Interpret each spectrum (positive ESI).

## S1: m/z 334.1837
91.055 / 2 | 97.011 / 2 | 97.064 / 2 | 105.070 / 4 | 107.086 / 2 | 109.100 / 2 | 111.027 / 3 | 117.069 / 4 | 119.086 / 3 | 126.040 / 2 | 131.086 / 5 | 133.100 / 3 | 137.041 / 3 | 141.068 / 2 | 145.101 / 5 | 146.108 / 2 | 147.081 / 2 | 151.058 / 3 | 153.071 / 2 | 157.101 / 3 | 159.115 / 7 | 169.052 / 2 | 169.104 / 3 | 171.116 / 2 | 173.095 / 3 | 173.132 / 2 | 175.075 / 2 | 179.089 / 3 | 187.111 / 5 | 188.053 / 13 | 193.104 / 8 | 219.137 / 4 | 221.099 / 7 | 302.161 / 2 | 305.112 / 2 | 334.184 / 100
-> Best ion formula, uncertain: C19H28NO2S+. Estimated probability 0.54. RT 3.6 min.
Peak formulas, by exact mass: 91.055 C7H7+; 97.011 C5H5S+; 97.064 C6H9O+; 105.070 C8H9+; 107.086 C8H11+; 117.069 C9H9+; 119.086 C9H11+; 131.086 C10H11+; 133.100 C10H13+; 137.041 C8H9S+ loss of C11H19NO2; 145.101 C11H13+ loss of C8H15NO2S; 146.108 C11H14+•; 147.081 C10H11O+ loss of C9H17NOS; 151.058 C9H11S+ loss of C10H17NO2; 157.101 C12H13+ loss of C7H15NO2S; 169.052 C11H7NO+•; 169.104 C10H17S+ loss of C9H11NO2; 171.116 C13H15+ loss of C6H13NO2S; 173.095 C12H13O+ loss of C7H15NOS; 173.132 C13H17+ loss of C6H11NO2S; 175.075 C11H11O2+ loss of C8H17NS; 179.089 C11H15S+ loss of C8H13NO2; 187.111 C13H15O+ loss of C6H13NOS; 188.053 C11H10NS+ loss of C8H18O2; 193.104 C12H17S+ loss of C7H11NO2; 219.137 C14H19O2+ loss of C5H9NS; 221.099 C13H17OS+ loss of C6H11NO; 334.184 C19H28NO2S+ precursor

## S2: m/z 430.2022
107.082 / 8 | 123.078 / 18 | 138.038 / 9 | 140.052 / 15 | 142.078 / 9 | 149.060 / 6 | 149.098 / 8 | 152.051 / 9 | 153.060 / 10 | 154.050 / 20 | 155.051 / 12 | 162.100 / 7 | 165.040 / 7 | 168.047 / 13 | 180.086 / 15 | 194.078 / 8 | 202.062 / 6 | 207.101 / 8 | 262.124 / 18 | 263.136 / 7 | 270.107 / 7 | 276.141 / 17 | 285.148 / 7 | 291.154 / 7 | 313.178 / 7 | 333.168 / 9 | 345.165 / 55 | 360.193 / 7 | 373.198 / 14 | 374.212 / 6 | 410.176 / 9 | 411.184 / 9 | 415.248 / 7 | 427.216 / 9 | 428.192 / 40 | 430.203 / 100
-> No confident formula. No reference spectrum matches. RT 3.6 min.

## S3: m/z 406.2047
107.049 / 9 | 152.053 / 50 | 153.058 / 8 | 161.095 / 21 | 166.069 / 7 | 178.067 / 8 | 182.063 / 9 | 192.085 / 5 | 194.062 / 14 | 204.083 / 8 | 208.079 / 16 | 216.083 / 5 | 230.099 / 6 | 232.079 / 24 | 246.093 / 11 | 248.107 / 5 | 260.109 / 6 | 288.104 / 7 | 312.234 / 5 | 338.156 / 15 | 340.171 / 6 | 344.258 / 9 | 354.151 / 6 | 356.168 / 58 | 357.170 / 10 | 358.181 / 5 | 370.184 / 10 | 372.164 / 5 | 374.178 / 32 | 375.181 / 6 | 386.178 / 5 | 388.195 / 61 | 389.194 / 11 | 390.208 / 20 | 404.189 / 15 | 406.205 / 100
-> Losses from the precursor: H2O to 388.195, CH4O to 374.178, 2 H2O to 370.184. Formula candidates: C22H32NO4S+, score 0.67. Top candidate: [M+H]+ of C22H31NO4S. Assuming C22H32NO4S+: fragments: 388.195 C22H30NO3S+, 374.178 C21H28NO3S+, 372.164 C21H26NO3S+, 370.184 C22H28NO2S+, 358.181 C21H28NO2S+, 356.168 C21H26NO2S+, 354.151 C21H24NO2S+, 340.171 C21H26NOS+, 338.156 C21H24NOS+, 312.234 C21H30NO+, 288.104 C16H18NO2S+, 260.109 C15H18NOS+, 246.093 C14H16NOS+, 232.079 C13H14NOS+, 230.099 C14H16NS+, 216.083 C13H14NS+, 208.079 C11H14NOS+, 204.083 C12H14NS+, 194.062 C10H12NOS+, 182.063 C9H12NOS+, 178.067 C10H12NS+, 161.095 C11H13O+, 107.049 C7H7O+. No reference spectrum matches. RT 3.8 min.

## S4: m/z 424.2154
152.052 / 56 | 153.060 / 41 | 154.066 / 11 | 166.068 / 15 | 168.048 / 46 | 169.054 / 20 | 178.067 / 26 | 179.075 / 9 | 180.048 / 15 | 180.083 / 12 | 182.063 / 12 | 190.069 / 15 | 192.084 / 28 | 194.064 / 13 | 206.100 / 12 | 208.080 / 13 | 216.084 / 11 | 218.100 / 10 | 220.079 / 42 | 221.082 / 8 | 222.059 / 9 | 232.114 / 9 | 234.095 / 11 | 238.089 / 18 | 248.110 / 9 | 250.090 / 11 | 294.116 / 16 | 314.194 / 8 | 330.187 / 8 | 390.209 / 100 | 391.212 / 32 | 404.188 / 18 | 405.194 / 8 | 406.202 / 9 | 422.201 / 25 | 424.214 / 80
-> Formula candidates: C22H34NO5S+, score 0.81. Top candidate: [M+H]+ of C22H33NO5S. Assuming C22H34NO5S+: main product ions: 406.202 C22H32NO4S+, 330.187 C20H28NOS+, 314.194 C20H28NS+, 294.116 C15H20NO3S+, 250.090 C13H16NO2S+, 248.110 C14H18NOS+, 238.089 C12H16NO2S+, 234.095 C13H16NOS+, 232.114 C14H18NS+, 222.059 C11H12NO2S+, 220.079 C12H14NOS+, 218.100 C13H16NS+, 216.084 C13H14NS+, 208.080 C11H14NOS+, 206.100 C12H16NS+, 194.064 C10H12NOS+, 192.084 C11H14NS+, 190.069 C11H12NS+, 182.063 C9H12NOS+, 180.083 C10H14NS+, 180.048 C9H10NOS+, 178.067 C10H12NS+. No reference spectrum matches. RT 3.9 min.

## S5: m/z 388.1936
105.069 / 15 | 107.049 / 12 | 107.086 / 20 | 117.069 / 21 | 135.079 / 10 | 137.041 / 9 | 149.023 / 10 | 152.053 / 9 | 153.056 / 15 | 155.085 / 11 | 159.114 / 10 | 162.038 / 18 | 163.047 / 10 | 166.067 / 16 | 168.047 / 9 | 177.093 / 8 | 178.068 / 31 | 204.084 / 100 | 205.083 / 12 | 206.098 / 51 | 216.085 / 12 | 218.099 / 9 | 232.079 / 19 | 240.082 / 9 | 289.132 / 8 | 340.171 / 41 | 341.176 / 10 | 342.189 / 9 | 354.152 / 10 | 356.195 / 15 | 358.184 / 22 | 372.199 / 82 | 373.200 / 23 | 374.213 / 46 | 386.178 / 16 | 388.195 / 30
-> Losses from the precursor: CH2O to 358.184. By mass alone: 117.069 C9H9+, 107.086 C8H11+, 107.049 C7H7O+. Formula candidates: C22H30NO3S+, score 0.39. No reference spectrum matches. RT 3.9 min.

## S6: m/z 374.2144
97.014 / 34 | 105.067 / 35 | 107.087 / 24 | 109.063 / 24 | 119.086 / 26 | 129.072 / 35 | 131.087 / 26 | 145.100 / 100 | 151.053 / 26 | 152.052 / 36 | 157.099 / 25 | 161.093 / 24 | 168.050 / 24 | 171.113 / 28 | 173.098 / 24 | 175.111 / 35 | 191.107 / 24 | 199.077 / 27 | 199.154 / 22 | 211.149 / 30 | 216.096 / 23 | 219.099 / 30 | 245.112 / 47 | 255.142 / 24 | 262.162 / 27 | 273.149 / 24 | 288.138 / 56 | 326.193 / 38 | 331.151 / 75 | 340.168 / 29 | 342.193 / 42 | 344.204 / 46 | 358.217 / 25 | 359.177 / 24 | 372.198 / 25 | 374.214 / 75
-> Best ion formula, uncertain: C22H32NO2S+. This ion alone may not settle the call. RT 4.0 min.

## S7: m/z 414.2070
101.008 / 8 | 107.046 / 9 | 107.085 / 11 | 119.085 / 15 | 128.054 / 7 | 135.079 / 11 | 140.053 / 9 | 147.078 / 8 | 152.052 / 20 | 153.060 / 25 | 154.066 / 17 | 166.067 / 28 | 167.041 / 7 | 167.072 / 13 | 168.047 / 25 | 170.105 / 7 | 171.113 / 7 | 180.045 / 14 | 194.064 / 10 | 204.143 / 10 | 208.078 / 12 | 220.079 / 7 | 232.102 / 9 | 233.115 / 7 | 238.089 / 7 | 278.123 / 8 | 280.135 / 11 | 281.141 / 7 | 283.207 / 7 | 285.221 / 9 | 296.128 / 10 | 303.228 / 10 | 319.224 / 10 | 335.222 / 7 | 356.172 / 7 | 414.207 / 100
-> Ion C24H29FNO4+, likely [M+H]+ of C24H28FNO4; structure open. RT 4.1 min.

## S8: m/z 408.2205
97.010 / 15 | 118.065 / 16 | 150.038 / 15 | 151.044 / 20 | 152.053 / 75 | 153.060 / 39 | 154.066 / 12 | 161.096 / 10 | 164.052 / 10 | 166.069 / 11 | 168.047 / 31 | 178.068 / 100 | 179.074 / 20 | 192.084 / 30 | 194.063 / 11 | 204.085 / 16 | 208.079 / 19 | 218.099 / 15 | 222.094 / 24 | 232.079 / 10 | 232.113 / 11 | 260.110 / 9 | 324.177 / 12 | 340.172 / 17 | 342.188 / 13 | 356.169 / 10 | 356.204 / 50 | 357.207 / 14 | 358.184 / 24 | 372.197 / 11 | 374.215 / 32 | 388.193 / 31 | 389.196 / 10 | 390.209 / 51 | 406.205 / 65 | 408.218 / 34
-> Best ion formula, uncertain: C22H34NO4S+. This ion alone may not settle the call. Estimated probability 0.73. RT 4.1 min.
Peak formulas, by exact mass: 97.010 C5H5S+; 118.065 C8H8N+; 150.038 C8H8NS+; 151.044 C8H9NS+•; 161.096 C11H13O+; 164.052 C9H10NS+; 178.068 C10H12NS+; 192.084 C11H14NS+; 194.063 C10H12NOS+; 204.085 C12H14NS+; 208.079 C11H14NOS+; 218.099 C13H16NS+ loss of C9H18O4; 222.094 C12H16NOS+ loss of C10H18O3; 232.079 C13H14NOS+ loss of C9H20O3; 260.110 C15H18NOS+ loss of C7H16O3; 324.177 C21H26NS+ loss of CH8O4; 340.172 C21H26NOS+ loss of CH8O3; 342.188 C21H28NOS+ loss of CH6O3; 356.169 C21H26NO2S+ loss of CH8O2; 358.184 C21H28NO2S+ loss of CH6O2; 372.197 C22H30NO2S+ loss of 2 H2O; 390.209 C22H32NO3S+ loss of H2O; 408.218 C22H34NO4S+ precursor

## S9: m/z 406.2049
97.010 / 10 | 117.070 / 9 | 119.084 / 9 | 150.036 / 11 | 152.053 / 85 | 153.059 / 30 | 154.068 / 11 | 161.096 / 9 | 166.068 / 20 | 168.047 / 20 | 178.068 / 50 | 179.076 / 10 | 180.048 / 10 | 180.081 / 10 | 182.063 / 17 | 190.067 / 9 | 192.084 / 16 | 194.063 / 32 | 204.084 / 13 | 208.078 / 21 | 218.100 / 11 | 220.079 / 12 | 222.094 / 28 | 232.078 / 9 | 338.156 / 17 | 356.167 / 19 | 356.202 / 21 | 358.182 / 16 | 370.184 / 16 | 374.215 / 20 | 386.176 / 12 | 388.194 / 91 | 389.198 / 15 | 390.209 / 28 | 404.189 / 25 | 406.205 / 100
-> Losses from the precursor: H2O to 388.194, 2 H2O to 370.184. Formula candidates: C22H32NO4S+, score 0.73. Top candidate: [M+H]+ of C22H31NO4S. Assuming C22H32NO4S+: fragments: 388.194 C22H30NO3S+, 370.184 C22H28NO2S+, 358.182 C21H28NO2S+, 356.167 C21H26NO2S+, 338.156 C21H24NOS+, 232.078 C13H14NOS+, 222.094 C12H16NOS+, 220.079 C12H14NOS+, 218.100 C13H16NS+, 208.078 C11H14NOS+, 204.084 C12H14NS+, 194.063 C10H12NOS+, 192.084 C11H14NS+, 190.067 C11H12NS+, 182.063 C9H12NOS+, 180.081 C13H10N+, 180.048 C9H10NOS+, 178.068 C10H12NS+, 161.096 C11H13O+, 154.068 C8H12NS+, 150.036 C8H8NS+, 117.070 C9H9+, 97.010 C5H5S+. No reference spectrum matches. RT 4.2 min.

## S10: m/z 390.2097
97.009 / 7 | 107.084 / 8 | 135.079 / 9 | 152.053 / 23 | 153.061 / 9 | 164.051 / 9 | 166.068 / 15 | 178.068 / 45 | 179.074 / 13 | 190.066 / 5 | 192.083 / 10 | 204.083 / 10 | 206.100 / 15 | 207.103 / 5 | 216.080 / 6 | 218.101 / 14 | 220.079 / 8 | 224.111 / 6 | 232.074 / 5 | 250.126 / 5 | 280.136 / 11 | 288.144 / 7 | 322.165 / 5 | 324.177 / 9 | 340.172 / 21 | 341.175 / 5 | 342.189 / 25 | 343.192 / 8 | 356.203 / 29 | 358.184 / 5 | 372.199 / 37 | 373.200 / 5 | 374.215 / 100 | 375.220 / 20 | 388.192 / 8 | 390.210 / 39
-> Best ion formula, uncertain: C22H32NO3S+. Estimated probability 0.78. RT 4.2 min.
Peak formulas, by exact mass: 178.068 C10H12NS+; 192.083 C11H14NS+ loss of C11H18O3; 204.083 C12H14NS+ loss of C10H18O3; 206.100 C12H16NS+ loss of C10H16O3; 218.101 C13H16NS+ loss of C9H16O3; 220.079 C12H14NOS+ loss of C10H18O2; 224.111 C12H18NOS+ loss of C10H14O2; 250.126 C14H20NOS+ loss of C8H12O2; 280.136 C15H22NO2S+ loss of C7H10O; 324.177 C21H26NS+ loss of CH6O3; 340.172 C21H26NOS+ loss of CH6O2; 342.189 C21H28NOS+ loss of CH4O2; 358.184 C21H28NO2S+ loss of CH4O; 372.199 C22H30NO2S+ loss of H2O; 390.210 C22H32NO3S+ precursor

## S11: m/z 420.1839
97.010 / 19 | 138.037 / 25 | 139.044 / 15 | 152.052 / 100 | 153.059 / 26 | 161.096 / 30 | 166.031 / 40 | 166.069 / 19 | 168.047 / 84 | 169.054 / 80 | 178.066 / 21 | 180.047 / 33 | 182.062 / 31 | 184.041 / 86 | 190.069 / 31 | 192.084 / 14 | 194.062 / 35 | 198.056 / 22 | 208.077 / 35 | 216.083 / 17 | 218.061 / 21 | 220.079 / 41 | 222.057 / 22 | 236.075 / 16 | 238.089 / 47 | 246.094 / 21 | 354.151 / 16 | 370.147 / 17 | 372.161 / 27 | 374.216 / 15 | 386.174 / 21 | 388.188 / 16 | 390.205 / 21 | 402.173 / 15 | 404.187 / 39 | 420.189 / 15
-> Best ion formula, uncertain: C22H30NO5S+. Estimated probability 0.82. RT 4.2 min.
Peak formulas, by exact mass: 97.010 C5H5S+; 138.037 C7H8NS+; 139.044 C7H9NS+•; 161.096 C11H13O+; 166.031 C8H8NOS+; 180.047 C9H10NOS+; 182.062 C9H12NOS+; 190.069 C11H12NS+; 192.084 C11H14NS+; 194.062 C10H12NOS+; 208.077 C14H10NO+; 216.083 C13H14NS+; 218.061 C15H8NO+; 220.079 C12H14NOS+; 236.075 C12H14NO2S+ loss of C10H16O3; 238.089 C12H16NO2S+ loss of C10H14O3; 246.094 C14H16NOS+ loss of C8H14O4; 354.151 C21H24NO2S+ loss of CH6O3; 370.147 C21H24NO3S+ loss of CH6O2; 372.161 C21H26NO3S+ loss of CH4O2; 402.173 C22H28NO4S+ loss of H2O

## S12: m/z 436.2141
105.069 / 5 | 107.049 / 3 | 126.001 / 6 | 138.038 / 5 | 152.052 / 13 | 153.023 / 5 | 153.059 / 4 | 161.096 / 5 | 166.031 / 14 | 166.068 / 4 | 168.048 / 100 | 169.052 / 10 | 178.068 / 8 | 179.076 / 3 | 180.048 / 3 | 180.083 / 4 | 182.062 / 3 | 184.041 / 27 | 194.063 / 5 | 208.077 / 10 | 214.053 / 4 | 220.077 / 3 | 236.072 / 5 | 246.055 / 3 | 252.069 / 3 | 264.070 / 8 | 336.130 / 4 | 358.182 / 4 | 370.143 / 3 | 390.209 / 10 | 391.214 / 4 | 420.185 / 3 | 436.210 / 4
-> Losses from the precursor: CH2O2 to 390.209. Formula candidates: C23H34NO5S+, score 0.22. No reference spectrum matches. RT 4.2 min.

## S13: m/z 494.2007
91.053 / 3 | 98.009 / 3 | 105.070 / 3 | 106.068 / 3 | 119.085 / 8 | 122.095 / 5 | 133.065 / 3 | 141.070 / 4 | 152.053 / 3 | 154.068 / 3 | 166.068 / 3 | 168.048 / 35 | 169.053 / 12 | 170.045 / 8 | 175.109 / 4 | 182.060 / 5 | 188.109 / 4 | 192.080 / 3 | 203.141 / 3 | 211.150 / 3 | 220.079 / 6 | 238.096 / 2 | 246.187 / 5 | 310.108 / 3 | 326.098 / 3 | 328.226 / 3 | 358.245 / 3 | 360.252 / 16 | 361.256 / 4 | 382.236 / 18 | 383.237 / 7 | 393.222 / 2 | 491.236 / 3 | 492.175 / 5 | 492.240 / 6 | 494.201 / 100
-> By mass alone: 141.070 C11H9+, 119.085 C9H11+, 105.070 C8H9+. No confident formula. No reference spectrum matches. RT 4.3 min.

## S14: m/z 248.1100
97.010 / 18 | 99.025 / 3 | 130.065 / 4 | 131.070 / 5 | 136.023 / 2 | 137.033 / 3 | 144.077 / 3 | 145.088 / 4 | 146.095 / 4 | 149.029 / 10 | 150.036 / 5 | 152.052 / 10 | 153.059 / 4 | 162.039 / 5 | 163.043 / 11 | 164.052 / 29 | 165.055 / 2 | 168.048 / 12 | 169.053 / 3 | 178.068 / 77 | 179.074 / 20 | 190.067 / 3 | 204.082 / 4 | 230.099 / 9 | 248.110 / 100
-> Best ion formula, uncertain: C14H18NOS+. Estimated probability 0.84. RT 4.3 min.
Peak formulas, by exact mass: 97.010 C5H5S+ loss of C9H13NO; 99.025 C5H7S+ loss of C9H11NO; 130.065 C9H8N+ loss of C5H10OS; 149.029 C8H7NS+•; 164.052 C9H10NS+ loss of C5H8O; 178.068 C10H12NS+ loss of C4H6O; 230.099 C14H16NS+ loss of H2O; 248.110 C14H18NOS+ precursor

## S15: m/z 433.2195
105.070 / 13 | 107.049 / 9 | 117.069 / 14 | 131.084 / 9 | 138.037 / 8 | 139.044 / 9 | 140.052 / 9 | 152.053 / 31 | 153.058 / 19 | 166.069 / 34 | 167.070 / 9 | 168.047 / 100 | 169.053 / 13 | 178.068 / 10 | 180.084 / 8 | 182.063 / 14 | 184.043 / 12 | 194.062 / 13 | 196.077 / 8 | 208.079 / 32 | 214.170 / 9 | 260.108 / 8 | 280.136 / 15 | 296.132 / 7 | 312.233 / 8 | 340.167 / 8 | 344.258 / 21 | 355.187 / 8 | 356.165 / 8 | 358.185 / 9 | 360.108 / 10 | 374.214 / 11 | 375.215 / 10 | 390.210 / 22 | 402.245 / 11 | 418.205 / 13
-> By mass alone: 105.070 C8H9+. Formula candidates: C20H37N2O4S2+, score 0.13. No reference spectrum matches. RT 4.4 min.

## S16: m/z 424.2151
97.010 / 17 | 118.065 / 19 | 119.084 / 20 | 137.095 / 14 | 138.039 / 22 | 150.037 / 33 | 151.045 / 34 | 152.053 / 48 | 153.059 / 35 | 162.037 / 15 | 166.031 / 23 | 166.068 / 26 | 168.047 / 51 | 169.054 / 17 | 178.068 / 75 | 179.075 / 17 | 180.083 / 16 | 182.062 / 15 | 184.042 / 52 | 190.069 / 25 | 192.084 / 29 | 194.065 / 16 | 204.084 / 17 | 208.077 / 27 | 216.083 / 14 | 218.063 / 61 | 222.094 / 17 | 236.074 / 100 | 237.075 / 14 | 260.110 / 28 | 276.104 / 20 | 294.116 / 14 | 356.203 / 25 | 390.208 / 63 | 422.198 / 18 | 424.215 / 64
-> Best ion formula, uncertain: C22H34NO5S+. Estimated probability 0.54. RT 4.5 min.
Peak formulas, by exact mass: 97.010 C5H5S+; 118.065 C8H8N+; 119.084 C9H11+; 138.039 C3H8NO5+; 150.037 C8H8NS+; 151.045 C8H9NS+•; 162.037 C9H8NS+; 178.068 C10H12NS+; 179.075 C7H15O3S+; 180.083 C10H14NS+; 184.042 C8H10NO2S+; 190.069 C11H12NS+; 192.084 C11H14NS+; 194.065 C10H12NOS+; 204.084 C12H14NS+; 216.083 C13H14NS+; 218.063 C12H12NOS+; 222.094 C12H16NOS+; 236.074 C12H14NO2S+ loss of C10H20O3; 260.110 C15H18NOS+ loss of C7H16O4; 276.104 C15H18NO2S+ loss of C7H16O3; 294.116 C15H20NO3S+ loss of C7H14O2; 424.215 C22H34NO5S+ precursor

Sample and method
Species: Cyanobacteria
Acquired on: maXis
Study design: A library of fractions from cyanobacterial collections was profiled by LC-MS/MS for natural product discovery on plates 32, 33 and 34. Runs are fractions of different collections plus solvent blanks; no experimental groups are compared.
Title: Cyanobacteria Plate 32 33 34
